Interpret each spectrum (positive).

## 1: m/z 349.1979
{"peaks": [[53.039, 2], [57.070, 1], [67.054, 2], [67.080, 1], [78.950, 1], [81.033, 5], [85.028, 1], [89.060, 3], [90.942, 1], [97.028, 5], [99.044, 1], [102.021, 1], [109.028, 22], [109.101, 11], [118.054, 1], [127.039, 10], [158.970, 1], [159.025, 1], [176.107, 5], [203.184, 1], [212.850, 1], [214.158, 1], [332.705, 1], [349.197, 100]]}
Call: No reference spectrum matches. Formula: undetermined. Low-mass fragments fit 127.039 C6H7O3+, 109.101 C8H13+, 109.028 C6H5O2+, 99.044 C5H7O2+, 97.028 C5H5O2+, 89.060 C4H9O2+, 81.033 C5H5O+, 67.054 C5H7+, 53.039 C4H5+. Elutes at 10.4 min.

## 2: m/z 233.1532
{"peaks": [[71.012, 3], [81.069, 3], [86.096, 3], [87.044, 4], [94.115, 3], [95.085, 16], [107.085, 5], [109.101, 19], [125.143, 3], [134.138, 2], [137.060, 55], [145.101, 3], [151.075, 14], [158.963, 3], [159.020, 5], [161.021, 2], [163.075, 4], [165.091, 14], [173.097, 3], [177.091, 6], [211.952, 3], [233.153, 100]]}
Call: C15H21O2+; most likely C15H20O2 as [M+H]+. No structure assigned. Estimated probability 0.71. Elutes at 7.0 min.
Peak formulas, by exact mass: 233.153 = precursor | 177.091 = C11H13O2+ loss of C4H8 | 165.091 = C10H13O2+ loss of C5H8 | 163.075 = C10H11O2+ loss of C5H10 | 151.075 = C9H11O2+ loss of C6H10 | 145.101 = C11H13+ loss of C4H8O2 | 137.060 = C8H9O2+ loss of C7H12 | 109.101 = C8H13+ | 107.085 = C8H11+ | 95.085 = C7H11+ | 87.044 = C4H7O2+ | 81.069 = C6H9+ | 71.012 = C3H3O2+

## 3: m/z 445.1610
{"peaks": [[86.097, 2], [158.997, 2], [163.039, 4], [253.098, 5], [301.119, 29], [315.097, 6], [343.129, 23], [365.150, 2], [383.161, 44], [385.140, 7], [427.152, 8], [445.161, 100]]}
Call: Reads as metal adduct ion. Estimated probability 0.72. Elutes at 4.0 min.

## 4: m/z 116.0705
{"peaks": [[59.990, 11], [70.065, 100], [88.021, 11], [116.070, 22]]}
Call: Likely Proline, O=C(O)C1CCCN1 or a close isomer (C5H9NO2, [M+H]+). Estimated probability 0.84. Elutes at 9.1 min.
Ranked candidates for C5H9NO2 [M+H]+: 0.42 Proline, O=C(O)C1CCCN1 | 0.58 none of these
Peak formulas, by exact mass: 116.070 = precursor | 70.065 = C4H8N+ loss of CH2O2

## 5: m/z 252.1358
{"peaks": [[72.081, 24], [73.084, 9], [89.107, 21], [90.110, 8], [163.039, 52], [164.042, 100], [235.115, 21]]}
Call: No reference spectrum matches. Formula: undetermined. Low-mass fragments fit 89.107 C4H13N2+, 72.081 C4H10N+. Elutes at 2.9 min.

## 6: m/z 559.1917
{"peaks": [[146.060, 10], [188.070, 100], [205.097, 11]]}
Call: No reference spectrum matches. Formula candidates: C27H31N2O11+ (100% of fragment height). Elutes at 3.2 min.

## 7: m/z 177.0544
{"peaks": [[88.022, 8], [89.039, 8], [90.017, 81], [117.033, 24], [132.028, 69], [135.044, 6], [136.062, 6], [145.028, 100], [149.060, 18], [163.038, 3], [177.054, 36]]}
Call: C10H9O3+; most likely C10H8O3 as [M+H]+. No structure assigned. Elutes at 4.6 min.

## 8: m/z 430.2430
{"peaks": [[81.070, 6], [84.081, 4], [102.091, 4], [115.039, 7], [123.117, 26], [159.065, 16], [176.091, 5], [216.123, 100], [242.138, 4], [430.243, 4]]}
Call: [M+H]+ of C21H35NO8, probably COC(=O)CCC(=O)OCCN1C(C)(C)CC(OC(=O)CCC(=O)OC)CC1(C)C. Estimated probability 0.78. Elutes at 5.1 min.
Ranked candidates for C21H35NO8 [M+H]+: 0.78 COC(=O)CCC(=O)OCCN1C(C)(C)CC(OC(=O)CCC(=O)OC)CC1(C)C | 0.22 none of these
Peak formulas, by exact mass: 430.243 = precursor | 242.138 = C12H20NO4+ | 216.123 = C10H18NO4+ | 176.091 = C7H14NO4+ | 159.065 = C7H11O4+ (piece *CCOC(=O)CCC(=O)OC) | 123.117 = C9H15+ | 115.039 = C5H7O3+ (piece *C(=O)CCC(=O)OC) | 102.091 = C5H12NO+ | 81.070 = C6H9+

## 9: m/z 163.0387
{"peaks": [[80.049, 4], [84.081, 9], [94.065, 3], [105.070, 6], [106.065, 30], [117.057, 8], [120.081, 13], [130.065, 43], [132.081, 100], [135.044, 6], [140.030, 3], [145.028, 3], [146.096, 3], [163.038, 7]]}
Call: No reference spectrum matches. Formula: undetermined. Low-mass fragments fit 84.081 C5H10N+. Elutes at 6.2 min.

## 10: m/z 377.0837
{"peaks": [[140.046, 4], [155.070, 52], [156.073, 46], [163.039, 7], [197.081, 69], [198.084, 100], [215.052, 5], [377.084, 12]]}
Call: Ion formula C16H18NaO9+; adduct and structure open. Some main peaks are unassigned, so the spectrum may be mixed. Elutes at 4.0 min.

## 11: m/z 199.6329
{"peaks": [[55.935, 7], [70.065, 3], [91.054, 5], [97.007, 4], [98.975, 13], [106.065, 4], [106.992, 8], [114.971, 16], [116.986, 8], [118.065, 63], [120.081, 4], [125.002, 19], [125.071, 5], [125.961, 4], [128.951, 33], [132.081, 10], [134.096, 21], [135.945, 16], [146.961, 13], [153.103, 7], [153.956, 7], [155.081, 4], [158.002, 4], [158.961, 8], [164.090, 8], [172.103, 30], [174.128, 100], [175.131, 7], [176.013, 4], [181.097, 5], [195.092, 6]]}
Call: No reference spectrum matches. Formula: undetermined. Elutes at 6.7 min.

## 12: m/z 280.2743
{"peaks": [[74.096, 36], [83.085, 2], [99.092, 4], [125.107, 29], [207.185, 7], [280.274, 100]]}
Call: C17H34N3+; most likely C17H33N3 as [M+H]+. No structure assigned. Class: Organonitrogen compounds. Estimated probability 0.85. Elutes at 8.2 min.
Ranked candidates for C17H33N3 [M+H]+: 0.34 2,3-dicyclohexyl-1,1-diethylguanidine, CCN(CC)C(=NC1CCCCC1)NC1CCCCC1 | 0.66 none of these
Peak formulas, by exact mass: 280.274 = precursor | 207.185 = C13H23N2+ loss of C4H11N | 125.107 = C7H13N2+ | 99.092 = C5H11N2+ | 83.085 = C6H11+ | 74.096 = C4H12N+

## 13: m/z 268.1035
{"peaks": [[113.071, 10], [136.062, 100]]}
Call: C10H14N5O4+; most likely C10H13N5O4 as [M+H]+. No structure assigned. Estimated probability 0.78. Elutes at 5.7 min.
Ranked candidates for C10H13N5O4 [M+H]+: 0.12 2-(hydroxymethyl)-5-(2-imino-1H-purin-9-yl)oxolane-3,4-diol, N=c1nc2c(c[nH]1)ncn2C1OC(CO)C(O)C1O | 0.07 Adenosine, Nc1ncnc2c1ncn2C1OC(CO)C(O)C1O | 0.04 Nc1nncc2c1ncn2C1OC(CO)C(O)C1O | 0.77 none of these
Peak formulas, by exact mass: 136.062 = C5H6N5+ | 113.071 = C5H9N2O+

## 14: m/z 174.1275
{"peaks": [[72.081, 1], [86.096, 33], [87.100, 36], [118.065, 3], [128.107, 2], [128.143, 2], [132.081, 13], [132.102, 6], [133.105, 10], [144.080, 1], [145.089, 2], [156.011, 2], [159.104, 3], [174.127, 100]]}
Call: Ion formula C12H16N+; adduct and structure open. Elutes at 10.0 min.

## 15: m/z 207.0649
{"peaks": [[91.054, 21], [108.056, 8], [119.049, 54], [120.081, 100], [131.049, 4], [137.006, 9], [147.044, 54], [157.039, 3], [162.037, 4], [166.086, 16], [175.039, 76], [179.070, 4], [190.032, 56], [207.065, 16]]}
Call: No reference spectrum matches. Formula: undetermined. Mass differences fit CH4O to 175.039, C2H4O2 to 147.044. Low-mass fragments fit 91.054 C7H7+. Elutes at 4.4 min.

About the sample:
Organism: Nicotiana benthamiana
MS platform: Q Exactive
Study design: Kava biosynthesis genes were transiently expressed in Nicotiana benthamiana leaves to test kavalactone pathway steps. Leaves received empty vector, single genes or gene combinations, and some were also fed deuterated cinnamic acid.
Genotype: transient expression of CYP719A26
Title: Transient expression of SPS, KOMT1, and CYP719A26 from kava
